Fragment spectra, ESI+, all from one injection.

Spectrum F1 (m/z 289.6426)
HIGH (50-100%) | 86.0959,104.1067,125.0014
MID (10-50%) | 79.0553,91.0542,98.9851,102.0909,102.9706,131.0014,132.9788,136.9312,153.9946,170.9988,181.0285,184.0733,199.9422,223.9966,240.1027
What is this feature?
Fragments with one fitting formula: 86.0959 C5H12N+, 79.0553 C6H7+. No confident formula. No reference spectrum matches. RT 3.9 min.

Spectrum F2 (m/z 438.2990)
HIGH (50-100%) | 266.2855 [C18H36N+]
MID (10-50%) | 81.0699 [C6H9+],84.0803 [C5H10N+],86.0949 [C5H12N+],93.0715 [C7H9+],95.0842 [C7H11+],98.9839 [H4O4P+],218.1335,252.2281,267.2882,284.2990,285.3013,292.2023 [C14H31NO3P+],376.2621 [C19H39NO4P+],420.3668,438.2994 [precursor]
LOW (0-10%) | 125.0715,364.2690
Identity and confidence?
Probably LPE O-16:1, C21H44NO6P, as [M+H]+. RT 3.9 min.

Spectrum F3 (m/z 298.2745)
HIGH (50-100%) | 79.0546 [C6H7+],81.0694 [C6H9+]
MID (10-50%) | 77.0399 [C6H5+],82.0724,83.0845 [C6H11+],91.0570,93.0690 [C7H9+],95.0858 [C7H11+],97.0649 [C6H9O+],97.1030 [C7H13+],105.0708 [C8H9+],109.1002 [C8H13+],121.1031 [C9H13+],123.1167 [C9H15+],146.1083,263.2351 [C18H31O+],281.2528,298.2763 [precursor]
What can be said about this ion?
C18H36NO2+; most likely C18H35NO2 as [M+H]+. No structure assigned. RT 4.0 min.

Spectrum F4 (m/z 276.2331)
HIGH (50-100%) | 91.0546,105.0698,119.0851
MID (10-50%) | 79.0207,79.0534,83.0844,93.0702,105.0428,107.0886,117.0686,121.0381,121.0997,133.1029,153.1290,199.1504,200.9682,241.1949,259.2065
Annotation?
Losses from the precursor: NH3 to 259.2065, H2O + NH3 to 241.1949. Candidate ion formulas, none certain: C18H30NO+, score 0.89. If right, neutral C18H29NO, [M+H]+. Assuming C18H30NO+: main product ions: 259.2065 C18H27O+, 241.1949 C18H25+, 199.1504 C15H19+, 153.1290 C10H17O+, 133.1029 C10H13+, 121.0997 C9H13+, 119.0851 C9H11+, 117.0686 C9H9+, 105.0698 C8H9+, 93.0702 C7H9+, 91.0546 C7H7+, 83.0844 C6H11+, 79.0534 C6H7+. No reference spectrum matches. RT 4.0 min.

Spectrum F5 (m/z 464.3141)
HIGH (50-100%) | 292.2995 [C20H38N+]
MID (10-50%) | 79.0568,81.0692 [C6H9+],84.0810 [C5H10N+],85.0840,86.0943,91.0539 [C7H7+],98.9831 [H4O4P+],154.1240 [C9H16NO+],155.0123,293.3053,310.3120 [C20H40NO+],376.2613 [C19H39NO4P+],464.3190 [precursor]
LOW (0-10%) | 93.0697 [C7H9+],95.0857 [C7H11+],209.1263,311.3231
Annotation?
Probably LPE O-18:2, C23H46NO6P, as [M+H]+. RT 4.1 min.

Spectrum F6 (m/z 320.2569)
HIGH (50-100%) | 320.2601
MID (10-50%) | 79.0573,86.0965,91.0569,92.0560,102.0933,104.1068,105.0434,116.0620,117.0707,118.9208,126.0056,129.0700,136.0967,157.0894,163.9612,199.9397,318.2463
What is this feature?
Best ion formula, uncertain: C20H34NO2+. This scan alone may not settle the call. RT 4.1 min.

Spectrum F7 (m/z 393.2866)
HIGH (50-100%) | 376.2605 [C21H34N3O3+]
MID (10-50%) | 292.2027 [C16H26N3O2+],302.1873,377.2596 [C20H33N4O3+]
LOW (0-10%) | 91.0544 [C7H7+],124.0871,125.0694,127.0511,147.1188,184.0738 [C7H10N3O3+],208.1451 [C11H18N3O+],209.1293 [C11H17N2O2+],210.1324,212.9707,218.1282 [C12H16N3O+],219.1137 [C12H15N2O2+],275.1808,293.1899
Identity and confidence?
[M+NH4]+ of C21H33N3O3; best candidate, uncertain: CC(C)(C)C(=O)Nc1cc(NC(=O)C(C)(C)C)cc(NC(=O)C(C)(C)C)c1. Class: Benzene and substituted derivatives. RT 4.1 min.
Chance of each structure for C21H33N3O3 [M+NH4]+: 62% CC(C)(C)C(=O)Nc1cc(NC(=O)C(C)(C)C)cc(NC(=O)C(C)(C)C)c1; 5% N-[3,5-bis(2-methylbutanoylamino)phenyl]-2-methylbutanamide, CCC(C)C(=O)Nc1cc(NC(=O)C(C)CC)cc(NC(=O)C(C)CC)c1; 33% something else

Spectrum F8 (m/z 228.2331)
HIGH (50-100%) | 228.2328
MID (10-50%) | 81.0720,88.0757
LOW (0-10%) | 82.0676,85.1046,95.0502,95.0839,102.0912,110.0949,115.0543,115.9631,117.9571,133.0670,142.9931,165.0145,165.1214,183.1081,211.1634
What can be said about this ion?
C14H30NO+; most likely C14H29NO as [M+H]+. No structure assigned. RT 4.2 min.

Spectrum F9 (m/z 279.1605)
HIGH (50-100%) | 149.0235 [C8H5O3+]
MID (10-50%) | 79.0523,81.0699 [C6H9+],95.0881,121.0275 [C7H5O2+],123.0790 [C8H11O+],150.0318
LOW (0-10%) | 83.0475 [C5H7O+],84.0424,91.0535 [C7H7+],93.0686 [C7H9+],107.0872 [C8H11+],131.0871 [C10H11+],161.1399,205.9146,240.2353,243.2158,262.0192
What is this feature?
Tentatively Dibutyl phthalate, CCCCOC(=O)c1ccccc1C(=O)OCCCC or a related isomer (C16H22O4, [M+H]+). RT 4.3 min.
Chance of each structure for C16H22O4 [M+H]+: 26% Dibutyl phthalate, CCCCOC(=O)c1ccccc1C(=O)OCCCC; 74% something else

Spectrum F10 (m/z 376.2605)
HIGH (50-100%) | 376.2617 [precursor]
MID (10-50%) | 208.1424 [C11H18N3O+],292.2017 [C16H26N3O2+],302.1871 [C17H24N3O2+]
LOW (0-10%) | 80.0502 [C5H6N+],95.0847 [C7H11+],125.0689,125.0950,132.0714,140.9790,151.0036,174.0898 [C11H12NO+],209.1241,218.1276 [C12H16N3O+],229.9836,275.1816,294.1884 [C20H24NO+],295.2023 [C16H27N2O3+]
What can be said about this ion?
Best ion formula, uncertain: C21H34N3O3+. This scan alone may not settle the call. RT 4.3 min.
Chance of each structure for C21H33N3O3 [M+H]+: 27% CC(C)(C)C(=O)Nc1cc(NC(=O)C(C)(C)C)cc(NC(=O)C(C)(C)C)c1; 73% something else

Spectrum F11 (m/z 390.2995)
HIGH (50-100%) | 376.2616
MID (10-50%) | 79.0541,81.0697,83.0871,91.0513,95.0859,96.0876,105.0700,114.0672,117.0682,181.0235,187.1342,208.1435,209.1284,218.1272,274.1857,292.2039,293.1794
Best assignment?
Best ion formula, uncertain: C24H40NO3+. This scan alone may not settle the call. Much of the strong signal is not assigned to this ion. RT 4.3 min.

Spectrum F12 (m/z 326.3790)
HIGH (50-100%) | 326.3794 [precursor]
MID (10-50%) | 186.2206 [C12H28N+]
LOW (0-10%) | 81.0714,83.0423,83.0869 [C6H11+],85.0661,85.1004 [C6H13+],91.0548,105.0430,131.0766,148.0872,151.1109,184.1965,202.1763,206.8719,218.1160,293.2143,294.2250
Identity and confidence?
Tentatively Didecyl-dimethylammonium, CCCCCCCCCC[N+](C)(C)CCCCCCCCCC or a related isomer (C22H48N, [M]+). Class: Organonitrogen compounds. RT 4.3 min.
Chance of each structure for C22H48N [M]+: 58% Didecyl-dimethylammonium, CCCCCCCCCC[N+](C)(C)CCCCCCCCCC; 42% something else

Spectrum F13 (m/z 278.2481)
HIGH (50-100%) | 81.0704 [C6H9+]
MID (10-50%) | 79.0553 [C6H7+],93.0712 [C7H9+],95.0850 [C7H11+],105.0428,121.0262,131.0838,149.0255
LOW (0-10%) | 83.0850 [C6H11+],96.0865,109.0995 [C8H13+],119.0843 [C9H11+],136.9315,161.1365,165.1319,173.1313,191.1506,278.2475 [precursor]
Annotation?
Best ion formula, uncertain: C18H32NO+. RT 4.4 min.

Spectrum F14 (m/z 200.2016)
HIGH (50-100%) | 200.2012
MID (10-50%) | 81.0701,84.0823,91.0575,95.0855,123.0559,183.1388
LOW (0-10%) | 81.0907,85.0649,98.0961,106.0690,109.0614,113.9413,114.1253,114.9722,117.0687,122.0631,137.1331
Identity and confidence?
Best ion formula, uncertain: C12H26NO+. RT 4.4 min.

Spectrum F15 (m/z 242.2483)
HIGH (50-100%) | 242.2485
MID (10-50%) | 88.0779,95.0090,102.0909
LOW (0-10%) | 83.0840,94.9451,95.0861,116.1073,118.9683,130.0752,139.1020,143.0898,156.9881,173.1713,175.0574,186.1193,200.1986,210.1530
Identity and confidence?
Best ion formula, uncertain: C15H32NO+. This scan alone may not settle the call. RT 4.4 min.

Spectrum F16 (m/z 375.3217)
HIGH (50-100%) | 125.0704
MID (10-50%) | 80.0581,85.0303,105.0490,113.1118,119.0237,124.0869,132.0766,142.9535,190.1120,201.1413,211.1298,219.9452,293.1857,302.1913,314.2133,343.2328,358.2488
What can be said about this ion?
Fragments with one fitting formula: 85.0303 C4H5O2+. No confident formula. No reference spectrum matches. RT 4.4 min.

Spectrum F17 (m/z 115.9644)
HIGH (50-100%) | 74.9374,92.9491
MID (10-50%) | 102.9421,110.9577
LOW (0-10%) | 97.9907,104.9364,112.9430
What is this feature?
Reads as inorganic or metal-containing ion. RT 4.6 min.

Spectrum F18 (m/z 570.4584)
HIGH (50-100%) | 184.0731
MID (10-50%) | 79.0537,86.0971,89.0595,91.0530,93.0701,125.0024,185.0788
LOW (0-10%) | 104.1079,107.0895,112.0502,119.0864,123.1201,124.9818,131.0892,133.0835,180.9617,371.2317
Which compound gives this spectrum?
Fragments with one fitting formula: 104.1079 C5H14NO+, 89.0595 C4H9O2+, 86.0971 C5H12N+. Commonly read as 89.0595 (polyethylene glycol unit), though other structures fit. No confident formula. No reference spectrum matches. RT 4.6 min.

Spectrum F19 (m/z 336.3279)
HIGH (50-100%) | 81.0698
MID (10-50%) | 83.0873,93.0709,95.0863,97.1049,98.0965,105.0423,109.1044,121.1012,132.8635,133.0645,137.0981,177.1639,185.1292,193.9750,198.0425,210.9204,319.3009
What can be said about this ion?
Losses from the precursor: NH3 to 319.3009. Candidate ion formulas, none certain: C22H42NO+, score 0.60. If right, neutral C22H41NO, [M+H]+. Assuming C22H42NO+: main product ions: 319.3009 C22H39O+, 177.1639 C13H21+, 137.0981 C9H13O+, 121.1012 C9H13+, 98.0965 C6H12N+, 95.0863 C7H11+, 93.0709 C7H9+, 83.0873 C6H11+, 81.0698 C6H9+. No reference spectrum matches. RT 4.6 min.

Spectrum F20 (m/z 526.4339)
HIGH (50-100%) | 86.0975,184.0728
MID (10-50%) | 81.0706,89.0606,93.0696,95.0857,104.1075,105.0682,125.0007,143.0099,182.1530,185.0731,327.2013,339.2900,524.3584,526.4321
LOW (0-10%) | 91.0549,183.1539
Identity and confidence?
Fragments with one fitting formula: 104.1075 C5H14NO+, 89.0606 C4H9O2+, 86.0975 C5H12N+, 81.0706 C6H9+. Commonly read as 89.0606 (polyethylene glycol unit), though other structures fit. No confident formula. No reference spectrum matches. RT 4.6 min.

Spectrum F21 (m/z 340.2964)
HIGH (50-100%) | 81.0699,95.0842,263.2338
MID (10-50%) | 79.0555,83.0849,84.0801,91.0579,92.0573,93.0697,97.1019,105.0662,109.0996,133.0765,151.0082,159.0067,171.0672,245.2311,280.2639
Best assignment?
Fragments with one fitting formula: 97.1019 C7H13+, 84.0801 C5H10N+, 83.0849 C6H11+, 79.0555 C6H7+. Commonly read as 84.0801 (lysine or pipecolate immonium), though other structures fit. Candidate ion formulas, none certain: C19H38N3O2+, score 0.27. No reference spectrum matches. RT 4.6 min.

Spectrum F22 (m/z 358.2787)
HIGH (50-100%) | 79.0210 [C2H7OS+]
MID (10-50%) | 81.0715 [C6H9+],339.2402
LOW (0-10%) | 81.0222,81.0601,95.0839 [C7H11+],123.1194,131.0030,133.0654 [C9H9O+],159.1198 [C9H19S+],161.0006,161.0913,161.1299,166.9737,212.0322,263.2338,270.0958,356.2897
Which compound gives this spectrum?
Best ion formula, uncertain: C20H40NO2S+. This spectrum alone may not be enough to confirm it. RT 4.7 min.

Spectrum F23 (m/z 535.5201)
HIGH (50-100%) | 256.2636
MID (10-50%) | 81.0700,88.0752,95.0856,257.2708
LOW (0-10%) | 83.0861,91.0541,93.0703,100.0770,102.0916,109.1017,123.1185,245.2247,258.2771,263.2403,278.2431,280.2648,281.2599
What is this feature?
Candidate ion formulas, none certain: C34H67N2O2+, score 0.69. Assuming C34H67N2O2+: assigned ions: 281.2599 C17H33N2O+, 280.2648 C18H34NO+, 263.2403 C18H31O+, 256.2636 C16H34NO+, 123.1185 C9H15+, 109.1017 C8H13+, 102.0916 C5H12NO+, 100.0770 C5H10NO+, 95.0856 C7H11+, 93.0703 C7H9+, 88.0752 C4H10NO+, 83.0861 C6H11+, 81.0700 C6H9+. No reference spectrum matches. RT 4.7 min.

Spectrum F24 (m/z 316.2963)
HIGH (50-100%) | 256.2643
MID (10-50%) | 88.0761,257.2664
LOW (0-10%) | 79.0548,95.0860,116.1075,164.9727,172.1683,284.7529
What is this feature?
Fragments with one fitting formula: 88.0761 C4H10NO+. Candidate ion formulas, none certain: C17H38N3O2+, score 0.22. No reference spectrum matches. RT 4.7 min.

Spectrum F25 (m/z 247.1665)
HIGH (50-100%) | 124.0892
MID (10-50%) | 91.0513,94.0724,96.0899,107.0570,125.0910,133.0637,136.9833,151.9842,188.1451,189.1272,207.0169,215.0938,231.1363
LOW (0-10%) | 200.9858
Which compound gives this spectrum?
The ion at 124.0892 would be the monomer if this is a proton-bound dimer. Candidate ion formulas, none certain: C16H23O2+, score 0.19. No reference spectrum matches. RT 4.8 min.

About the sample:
Organism or sample type: Mus musculus
Instrument: maXis
Study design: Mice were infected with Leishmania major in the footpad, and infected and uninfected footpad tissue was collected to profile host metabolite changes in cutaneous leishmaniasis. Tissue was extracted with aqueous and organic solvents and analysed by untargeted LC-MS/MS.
Material: footpad tissue
Data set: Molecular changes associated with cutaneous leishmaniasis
